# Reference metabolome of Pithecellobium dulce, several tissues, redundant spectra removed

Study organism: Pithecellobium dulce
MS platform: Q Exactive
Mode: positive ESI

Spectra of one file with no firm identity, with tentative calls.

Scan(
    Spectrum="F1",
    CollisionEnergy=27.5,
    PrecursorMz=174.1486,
    peaks=[(174.149, 100, "precursor"), (58.066, 33, "C3H8N+"), (59.074, 24), (60.082, 10, "C3H10N+"), (73.029, 2, "C3H5O2+"), (69.071, 2, "C5H9+"), (73.065, 1)]
)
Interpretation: C9H20NO2+; most likely C9H19NO2 as [M+H]+. No structure assigned. (p = 0.75).
Possible structures for C9H19NO2 [M+H]+ (probability): [(1S)-1-carboxy-3-methylbutyl]-trimethylazanium, CC(C)CC(C(=O)[O-])[N+](C)(C)C: 25%; 1-carboxypentyl(trimethyl)azanium, CCCCC(C(=O)[O-])[N+](C)(C)C (in silico): 3%; not listed: 72%

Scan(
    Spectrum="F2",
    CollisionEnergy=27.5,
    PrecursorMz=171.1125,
    peaks=[(112.076, 100, "C6H10NO+"), (171.113, 19, "precursor"), (72.081, 18, "C4H10N+"), (84.081, 14, "C5H10N+"), (139.039, 11), (100.076, 10, "C5H10NO+"), (111.044, 9, "C6H7O2+"), (55.019, 7, "C3H3O+"), (157.013, 6), (139.002, 6), (55.055, 5, "C4H7+"), (72.045, 5, "C3H6NO+"), (70.066, 4, "C4H8N+"), (89.071, 4, "C3H9N2O+"), (67.055, 4), (101.042, 3), (79.055, 2), (83.050, 2), (56.966, 2), (83.086, 2), (69.070, 2), (126.091, 2), (65.039, 2)]
)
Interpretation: C8H15N2O2+; most likely C8H14N2O2 as [M+H]+. No structure assigned. (p = 0.84).
Possible structures for C8H14N2O2 [M+H]+ (probability): 1,5-diazecane-2,6-dione, O=C1CCCCNC(=O)CCN1: 8%; N-(3-amino-3-oxopropyl)pent-4-enamide, C=CCCC(=O)NCCC(N)=O: 6%; N-(3-amino-3-oxopropyl)cyclobutanecarboxamide, NC(=O)CCNC(=O)C1CCC1: 4%; not listed: 82%

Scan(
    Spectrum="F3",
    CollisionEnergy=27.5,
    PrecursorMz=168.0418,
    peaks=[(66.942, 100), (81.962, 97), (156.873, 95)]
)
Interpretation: Tentative composition C4H11NO4P+.

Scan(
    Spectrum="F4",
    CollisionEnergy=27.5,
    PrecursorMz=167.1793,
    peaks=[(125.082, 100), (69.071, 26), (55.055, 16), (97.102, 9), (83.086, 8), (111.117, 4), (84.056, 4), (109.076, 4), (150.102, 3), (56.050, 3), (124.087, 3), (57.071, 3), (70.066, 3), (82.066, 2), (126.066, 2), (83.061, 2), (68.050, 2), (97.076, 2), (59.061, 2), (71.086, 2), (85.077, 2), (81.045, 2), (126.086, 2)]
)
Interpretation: Tentative composition C12H23+. Some main peaks are unassigned, so the spectrum may be mixed.

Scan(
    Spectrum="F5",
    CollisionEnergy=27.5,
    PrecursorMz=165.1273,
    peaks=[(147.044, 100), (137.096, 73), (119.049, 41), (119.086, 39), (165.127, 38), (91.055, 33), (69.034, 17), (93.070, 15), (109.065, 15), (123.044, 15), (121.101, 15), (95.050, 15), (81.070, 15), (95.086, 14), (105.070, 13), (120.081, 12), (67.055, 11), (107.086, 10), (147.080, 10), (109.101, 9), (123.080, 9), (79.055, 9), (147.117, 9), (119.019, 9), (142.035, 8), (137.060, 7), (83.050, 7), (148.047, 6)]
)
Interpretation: Losses from the precursor: C2H4 to 137.096, C2H6O to 119.086, C4H8 to 109.065. Fragments with one fitting formula: 147.117 C11H15+, 123.080 C8H11O+, 121.101 C9H13+, 120.081 C8H10N+, 119.086 C9H11+, 109.101 C8H13+, 109.065 C7H9O+, 107.086 C8H11+, 105.070 C8H9+, 95.086 C7H11+, 95.050 C6H7O+, 93.070 C7H9+, 91.055 C7H7+, 83.050 C5H7O+, 81.070 C6H9+, 79.055 C6H7+, 69.034 C4H5O+, 67.055 C5H7+.

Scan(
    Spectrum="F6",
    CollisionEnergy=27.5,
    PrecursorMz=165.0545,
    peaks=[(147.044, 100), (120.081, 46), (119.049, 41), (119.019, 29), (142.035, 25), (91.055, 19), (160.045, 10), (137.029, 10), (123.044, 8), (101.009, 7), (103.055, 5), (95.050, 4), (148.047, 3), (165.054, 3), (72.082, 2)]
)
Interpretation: Losses from the precursor: H2O to 147.044, CH2O2 to 119.049, C2H2O3 to 91.055. Fragments with one fitting formula: 123.044 C7H7O2+, 103.055 C8H7+, 91.055 C7H7+.

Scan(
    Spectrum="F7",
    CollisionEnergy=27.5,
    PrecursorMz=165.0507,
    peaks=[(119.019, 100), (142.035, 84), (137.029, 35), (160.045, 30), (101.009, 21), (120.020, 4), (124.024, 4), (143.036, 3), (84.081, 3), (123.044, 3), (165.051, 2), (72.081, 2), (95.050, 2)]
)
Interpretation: Likely magnesium adduct ion: MgC6H9N2O2+. (p = 0.76)

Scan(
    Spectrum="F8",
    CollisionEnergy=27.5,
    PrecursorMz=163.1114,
    peaks=[(163.111, 100, "precursor"), (131.049, 50), (145.101, 49, "C11H13+"), (107.086, 35, "C8H11+"), (103.054, 35, "C8H7+"), (121.101, 32, "C9H13+"), (93.070, 26, "C7H9+"), (105.070, 22, "C8H9+"), (135.117, 21, "C10H15+"), (81.070, 15, "C6H9+"), (91.055, 13, "C7H7+"), (117.070, 12, "C9H9+"), (79.055, 12, "C6H7+"), (69.034, 12, "C4H5O+"), (135.044, 11), (130.078, 11, "C10H10+•"), (95.049, 11, "C6H7O+"), (119.086, 11, "C9H11+"), (121.065, 9, "C8H9O+"), (107.049, 8, "C7H7O+"), (135.080, 6, "C9H11O+"), (55.055, 5, "C4H7+"), (117.034, 4), (69.071, 4, "C5H9+"), (133.028, 4), (145.029, 4), (72.081, 3), (83.050, 3, "C5H7O+")]
)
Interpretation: Composition C11H15O+; not identified further. (p = 1.00).
Possible structures for C11H16O2 [M+H-H2O]+ (probability): Dihydroactinidiolide, CC1(C)CCCC2(C)OC(=O)C=C12: 4%; 3-hydroxy-3,7-dimethyl-2,3a,4,7a-tetrahydro-1H-inden-5-one, CC1=CC(=O)CC2C1CCC2(C)O: 4%; CCC(O)C=CC=CC=CC(C)=O (in silico): 3%; not listed: 89%

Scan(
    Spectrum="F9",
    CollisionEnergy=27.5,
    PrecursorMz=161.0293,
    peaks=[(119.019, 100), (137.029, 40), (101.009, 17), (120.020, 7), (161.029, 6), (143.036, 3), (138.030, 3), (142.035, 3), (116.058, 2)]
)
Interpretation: Likely magnesium adduct ion: MgC4H9O5+. (p = 0.83)

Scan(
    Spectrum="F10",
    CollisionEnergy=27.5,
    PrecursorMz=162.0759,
    peaks=[(98.060, 100, "C5H8NO+"), (162.076, 50, "precursor"), (144.065, 50, "C6H10NO3+"), (120.020, 41), (116.071, 28, "C5H10NO2+"), (121.016, 24), (70.066, 21, "C4H8N+"), (138.030, 21), (120.081, 19), (68.050, 18, "C4H6N+"), (80.050, 13, "C5H6N+"), (126.055, 10, "C6H8NO2+"), (139.027, 10), (144.032, 9), (119.019, 9), (135.044, 9), (71.050, 8, "C4H7O+"), (120.979, 7), (85.029, 7, "C4H5O2+"), (103.054, 7), (56.965, 6), (102.969, 6), (56.050, 6, "C3H6N+"), (74.061, 6, "C3H8NO+"), (120.066, 6, "C4H10NO3+"), (84.081, 6, "C5H10N+"), (100.025, 6), (125.027, 5)]
)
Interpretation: C6H12NO4+; most likely C6H11NO4 as [M+H]+. No structure assigned. (p = 0.82)

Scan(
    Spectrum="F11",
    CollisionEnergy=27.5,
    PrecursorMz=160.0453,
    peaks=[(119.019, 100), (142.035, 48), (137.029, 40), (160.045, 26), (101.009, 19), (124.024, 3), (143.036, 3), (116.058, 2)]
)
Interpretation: Likely magnesium adduct ion: MgC4H10NO4+. (p = 0.59)

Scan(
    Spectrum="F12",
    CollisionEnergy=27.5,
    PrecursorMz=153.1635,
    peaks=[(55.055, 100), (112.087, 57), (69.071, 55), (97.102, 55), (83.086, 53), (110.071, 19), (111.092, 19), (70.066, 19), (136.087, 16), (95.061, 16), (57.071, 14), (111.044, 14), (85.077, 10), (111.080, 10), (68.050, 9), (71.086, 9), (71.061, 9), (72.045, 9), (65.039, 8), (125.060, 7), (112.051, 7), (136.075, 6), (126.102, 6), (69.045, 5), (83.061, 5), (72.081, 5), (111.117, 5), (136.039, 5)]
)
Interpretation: Losses from the precursor: C4H8 to 97.102. Fragments with one fitting formula: 97.102 C7H13+, 83.086 C6H11+, 71.086 C5H11+, 69.071 C5H9+.

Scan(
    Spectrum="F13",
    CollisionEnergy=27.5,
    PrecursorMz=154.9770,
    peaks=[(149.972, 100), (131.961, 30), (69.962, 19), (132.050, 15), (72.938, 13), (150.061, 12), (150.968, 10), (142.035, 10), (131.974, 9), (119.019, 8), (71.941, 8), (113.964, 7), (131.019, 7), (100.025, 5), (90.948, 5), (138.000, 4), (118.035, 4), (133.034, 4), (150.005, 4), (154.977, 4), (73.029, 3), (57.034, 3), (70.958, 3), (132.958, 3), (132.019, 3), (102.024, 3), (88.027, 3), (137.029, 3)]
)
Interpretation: Likely inorganic or metal-containing ion. (p = 0.80)

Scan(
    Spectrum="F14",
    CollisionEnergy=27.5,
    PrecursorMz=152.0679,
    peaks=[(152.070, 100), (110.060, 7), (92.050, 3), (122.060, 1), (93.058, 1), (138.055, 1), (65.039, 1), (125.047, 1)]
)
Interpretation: Fragments with one fitting formula: 110.060 C6H8NO+.

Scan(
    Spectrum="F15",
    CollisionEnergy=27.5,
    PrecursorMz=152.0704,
    peaks=[(152.070, 100, "precursor"), (110.060, 5, "C6H8NO+"), (92.050, 3, "C6H6N+"), (122.060, 1, "C7H8NO+"), (135.030, 1), (119.019, 1), (134.060, 1, "C8H8NO+"), (133.034, 1), (93.058, 1, "C6H7N+•"), (110.035, 1), (115.024, 1), (125.047, 1, "C6H7NO2+•"), (135.050, 1), (56.965, 1), (57.034, 1, "C3H5O+"), (85.029, 1, "C4H5O2+"), (140.050, 1), (117.039, 1), (129.039, 1), (149.037, 1)]
)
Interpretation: C8H10NO2+; most likely C8H9NO2 as [M+H]+. No structure assigned. (p = 0.72)

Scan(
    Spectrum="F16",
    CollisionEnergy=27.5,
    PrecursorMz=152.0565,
    peaks=[(152.057, 100, "precursor"), (135.030, 14, "C5H3N4O+"), (110.035, 9, "C4H4N3O+"), (128.045, 4), (110.060, 4), (109.051, 1, "C4H5N4+"), (134.060, 1), (92.050, 1), (133.035, 1), (122.060, 1), (115.024, 1), (119.019, 1), (134.046, 1, "C5H4N5+"), (147.050, 1), (149.037, 1), (57.034, 1), (93.058, 1), (84.081, 1), (100.024, 1), (135.050, 1), (136.014, 1)]
)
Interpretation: Tentative composition C5H6N5O+. The call may need more than this one scan. (p = 0.83)

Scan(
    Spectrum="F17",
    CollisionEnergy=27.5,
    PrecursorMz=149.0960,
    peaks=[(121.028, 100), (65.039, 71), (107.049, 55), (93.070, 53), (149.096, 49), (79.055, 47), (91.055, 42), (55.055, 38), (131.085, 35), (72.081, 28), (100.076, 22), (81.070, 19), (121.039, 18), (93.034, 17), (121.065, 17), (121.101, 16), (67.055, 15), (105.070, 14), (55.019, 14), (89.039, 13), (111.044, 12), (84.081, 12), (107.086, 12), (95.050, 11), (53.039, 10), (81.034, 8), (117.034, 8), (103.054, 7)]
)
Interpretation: Losses from the precursor: H2O to 131.085, C2H4 to 121.065, C3H6 to 107.049, C4H8 to 93.034. Fragments with one fitting formula: 131.085 C10H11+, 121.101 C9H13+, 121.065 C8H9O+, 107.086 C8H11+, 107.049 C7H7O+, 105.070 C8H9+, 103.054 C8H7+, 95.050 C6H7O+, 93.070 C7H9+, 93.034 C6H5O+, 91.055 C7H7+, 89.039 C7H5+, 81.070 C6H9+, 81.034 C5H5O+, 79.055 C6H7+, 72.081 C4H10N+.

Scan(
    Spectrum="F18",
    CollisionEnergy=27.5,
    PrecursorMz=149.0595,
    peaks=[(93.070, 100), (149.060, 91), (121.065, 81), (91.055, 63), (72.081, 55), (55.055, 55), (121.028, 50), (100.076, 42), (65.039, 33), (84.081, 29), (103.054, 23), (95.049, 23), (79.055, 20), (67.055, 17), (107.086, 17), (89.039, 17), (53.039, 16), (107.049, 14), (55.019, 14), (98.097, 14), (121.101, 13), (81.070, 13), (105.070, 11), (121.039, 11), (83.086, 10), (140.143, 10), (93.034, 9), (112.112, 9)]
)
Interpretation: Losses from the precursor: CO to 121.065, C2H4 to 121.028, CH2O2 to 103.054, C2H4O2 to 89.039. Fragments with one fitting formula: 121.065 C8H9O+, 107.049 C7H7O+, 105.070 C8H9+, 103.054 C8H7+, 100.076 C5H10NO+, 98.097 C6H12N+, 95.049 C6H7O+, 93.070 C7H9+, 93.034 C6H5O+, 91.055 C7H7+, 89.039 C7H5+, 84.081 C5H10N+, 83.086 C6H11+, 81.070 C6H9+, 79.055 C6H7+, 72.081 C4H10N+, 67.055 C5H7+, 65.039 C5H5+.

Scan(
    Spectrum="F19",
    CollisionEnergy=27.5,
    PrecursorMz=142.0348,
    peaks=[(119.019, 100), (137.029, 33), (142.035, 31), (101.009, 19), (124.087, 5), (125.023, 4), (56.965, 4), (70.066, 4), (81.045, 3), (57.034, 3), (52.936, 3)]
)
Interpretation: Likely magnesium adduct ion: MgC4H8NO3+. (p = 0.95)
